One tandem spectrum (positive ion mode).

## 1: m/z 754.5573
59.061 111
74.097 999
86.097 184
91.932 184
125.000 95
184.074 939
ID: By mass alone: 86.097 C5H12N+, 74.097 C4H12N+, 59.061 C2H7N2+. Retention time: 623 s.

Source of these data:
Source: Homo sapiens
Instrument: Q-Exactive
Preparation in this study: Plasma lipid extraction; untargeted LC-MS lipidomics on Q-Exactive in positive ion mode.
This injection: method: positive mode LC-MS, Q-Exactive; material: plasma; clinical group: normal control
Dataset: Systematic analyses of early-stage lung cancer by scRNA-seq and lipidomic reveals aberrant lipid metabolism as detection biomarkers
